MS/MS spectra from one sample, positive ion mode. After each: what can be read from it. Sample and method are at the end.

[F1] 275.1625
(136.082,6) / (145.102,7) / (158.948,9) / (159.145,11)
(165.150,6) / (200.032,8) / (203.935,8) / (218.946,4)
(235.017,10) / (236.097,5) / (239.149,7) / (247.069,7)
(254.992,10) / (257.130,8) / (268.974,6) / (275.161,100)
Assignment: The ion is C15H24NaO3+. Another ion of the same compound would help confirm this. RT = 426 s

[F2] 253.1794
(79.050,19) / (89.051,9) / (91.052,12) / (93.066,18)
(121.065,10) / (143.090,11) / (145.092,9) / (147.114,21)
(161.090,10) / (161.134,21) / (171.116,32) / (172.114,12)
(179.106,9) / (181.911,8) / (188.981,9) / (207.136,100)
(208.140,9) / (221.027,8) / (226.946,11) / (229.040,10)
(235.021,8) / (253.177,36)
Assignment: Likely formula C15H24O3 ([M+H]+, ion C15H25O3+). Confidence 0.77. RT = 429 s.
Peaks:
91.052 C7H7+ (loss of C8H18O3)
121.065 C8H9O+ (loss of C7H16O2)
171.116 C13H15+ (loss of C2H10O3)
179.106 C11H15O2+ (loss of C4H10O)
207.136 C13H19O2+ (loss of C2H6O)
253.177 C15H25O3+ precursor
Possible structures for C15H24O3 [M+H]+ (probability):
CCCCCC1=CC(=CC(=O)OCC)CCCO1: 10%
CCCCCC1=CC(=CC(=O)OCC)CC(C)O1: 3%
CCOC(=O)CC1C(C(C)=O)CC2CCCCC21: 3%
something else: 84%

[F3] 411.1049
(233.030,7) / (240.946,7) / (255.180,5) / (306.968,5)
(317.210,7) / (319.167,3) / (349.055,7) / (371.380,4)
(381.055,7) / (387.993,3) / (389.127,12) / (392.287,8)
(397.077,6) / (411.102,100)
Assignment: Ion formula probably C20H20NaO8+. This scan alone may not settle the call. RT = 364 s

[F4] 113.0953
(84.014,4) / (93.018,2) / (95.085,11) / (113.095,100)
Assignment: Likely formula C7H12O ([M+H]+, ion C7H13O+). Confidence 0.75. RT = 372 s.
Peaks:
95.085 C7H11+ (loss of H2O)
113.095 C7H13O+ precursor

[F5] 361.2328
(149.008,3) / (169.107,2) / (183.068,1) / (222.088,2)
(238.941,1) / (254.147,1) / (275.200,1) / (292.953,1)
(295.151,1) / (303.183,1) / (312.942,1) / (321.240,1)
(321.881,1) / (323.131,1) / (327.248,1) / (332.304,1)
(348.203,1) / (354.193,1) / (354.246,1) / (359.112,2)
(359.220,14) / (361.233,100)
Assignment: Ion formula probably C20H34NaO4+. This scan alone may not settle the call. RT = 434 s

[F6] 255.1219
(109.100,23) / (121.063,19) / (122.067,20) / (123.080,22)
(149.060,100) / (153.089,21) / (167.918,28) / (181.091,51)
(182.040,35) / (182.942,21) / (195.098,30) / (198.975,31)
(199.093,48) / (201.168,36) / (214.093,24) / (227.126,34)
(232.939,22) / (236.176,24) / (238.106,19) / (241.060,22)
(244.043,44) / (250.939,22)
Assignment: Ion formula probably C13H19O5+. This scan alone may not settle the call. Much of the strong signal is not assigned to this ion. RT = 355 s

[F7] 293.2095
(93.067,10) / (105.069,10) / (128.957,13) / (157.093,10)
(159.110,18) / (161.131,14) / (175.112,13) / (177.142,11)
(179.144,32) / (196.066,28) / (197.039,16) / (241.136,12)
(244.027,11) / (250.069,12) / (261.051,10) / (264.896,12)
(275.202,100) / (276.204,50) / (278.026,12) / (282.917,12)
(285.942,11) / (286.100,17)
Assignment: The ion is C18H29O3+. This scan alone may not settle the call. Much of the strong signal is not assigned to this ion. RT = 426 s

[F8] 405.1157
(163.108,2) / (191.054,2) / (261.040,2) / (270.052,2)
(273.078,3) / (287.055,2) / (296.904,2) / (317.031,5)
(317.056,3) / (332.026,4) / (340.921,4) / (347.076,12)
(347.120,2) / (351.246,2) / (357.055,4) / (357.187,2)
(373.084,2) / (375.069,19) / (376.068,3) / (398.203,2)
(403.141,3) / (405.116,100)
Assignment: Likely formula C20H20O9 ([M+H]+, ion C20H21O9+). This scan alone may not settle the call. Confidence 0.81. RT = 359 s.
Peaks:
191.054 C7H11O6+
261.040 C13H9O6+ (loss of C7H12O3)
287.055 C15H11O6+ (loss of C5H10O3)
317.031 C15H9O8+ (loss of C5H12O)
347.076 C17H15O8+ (loss of C3H6O)
375.069 C18H15O9+ (loss of C2H6)
405.116 C20H21O9+ precursor

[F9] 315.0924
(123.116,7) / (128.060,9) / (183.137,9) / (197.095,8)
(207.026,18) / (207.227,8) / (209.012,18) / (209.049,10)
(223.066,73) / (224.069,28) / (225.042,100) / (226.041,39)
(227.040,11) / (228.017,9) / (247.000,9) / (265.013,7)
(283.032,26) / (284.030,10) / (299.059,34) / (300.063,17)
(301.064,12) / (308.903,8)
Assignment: Reads as siloxane background ion. Confidence 0.95. RT = 397 s

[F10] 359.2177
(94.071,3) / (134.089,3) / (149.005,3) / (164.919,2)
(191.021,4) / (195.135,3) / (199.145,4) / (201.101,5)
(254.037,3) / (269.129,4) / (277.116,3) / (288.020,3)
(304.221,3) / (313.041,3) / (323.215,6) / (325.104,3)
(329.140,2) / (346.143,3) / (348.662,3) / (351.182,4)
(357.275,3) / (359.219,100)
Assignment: Ion formula probably C22H31O4+. This scan alone may not settle the call. RT = 432 s

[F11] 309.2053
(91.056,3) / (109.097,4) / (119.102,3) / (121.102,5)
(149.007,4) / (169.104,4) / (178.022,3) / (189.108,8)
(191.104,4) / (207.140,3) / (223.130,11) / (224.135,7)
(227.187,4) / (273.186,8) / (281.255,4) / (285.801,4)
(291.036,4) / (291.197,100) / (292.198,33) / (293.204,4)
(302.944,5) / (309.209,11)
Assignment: Likely formula C18H28O4 ([M+H]+, ion C18H29O4+). Confidence 0.81. RT = 389 s.
Peaks:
121.102 C9H13+ (loss of C9H16O4)
273.186 C18H25O2+ (loss of 2 H2O)
291.197 C18H27O3+ (loss of H2O)

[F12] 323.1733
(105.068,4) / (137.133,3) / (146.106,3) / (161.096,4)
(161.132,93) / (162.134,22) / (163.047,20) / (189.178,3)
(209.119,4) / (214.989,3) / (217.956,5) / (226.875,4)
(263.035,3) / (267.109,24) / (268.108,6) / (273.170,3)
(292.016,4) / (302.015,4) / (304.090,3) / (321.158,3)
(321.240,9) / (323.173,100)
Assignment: Likely formula C20H22N2O2 ([M+H]+, ion C20H23N2O2+). This scan alone may not settle the call. Confidence 0.89. RT = 402 s.
Peaks:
161.132 C12H17+ (loss of C8H6N2O2)
267.109 C16H15N2O2+ (loss of C4H8)
323.173 C20H23N2O2+ precursor

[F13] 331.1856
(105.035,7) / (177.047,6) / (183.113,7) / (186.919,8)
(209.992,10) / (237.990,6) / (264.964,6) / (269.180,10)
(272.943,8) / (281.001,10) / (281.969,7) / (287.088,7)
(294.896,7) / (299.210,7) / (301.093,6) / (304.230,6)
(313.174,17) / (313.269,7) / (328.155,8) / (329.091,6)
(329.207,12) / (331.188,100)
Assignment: Ion formula probably C18H28NaO4+. Another ion of the same compound would help confirm this. RT = 417 s

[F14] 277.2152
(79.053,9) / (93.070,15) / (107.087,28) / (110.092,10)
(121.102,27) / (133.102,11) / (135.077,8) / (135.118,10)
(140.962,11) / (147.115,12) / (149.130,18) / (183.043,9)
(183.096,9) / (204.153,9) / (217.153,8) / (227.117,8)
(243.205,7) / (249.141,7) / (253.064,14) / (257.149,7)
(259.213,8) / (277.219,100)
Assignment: Low-mass fragments fit 121.102 C9H13+, 107.087 C8H11+, 93.070 C7H9+. RT = 411 s

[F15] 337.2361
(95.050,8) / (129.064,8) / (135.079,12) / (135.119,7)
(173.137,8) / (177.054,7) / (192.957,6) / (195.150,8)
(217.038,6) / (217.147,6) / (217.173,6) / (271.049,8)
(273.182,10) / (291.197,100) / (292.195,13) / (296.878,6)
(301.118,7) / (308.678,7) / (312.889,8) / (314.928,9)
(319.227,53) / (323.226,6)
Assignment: Likely formula C20H32O4 ([M+H]+, ion C20H33O4+). RT = 432 s

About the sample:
Species: Citrus sinensis
MS platform: maXis 4G
Extract: ethanol (100%)
Material: leaf
Study: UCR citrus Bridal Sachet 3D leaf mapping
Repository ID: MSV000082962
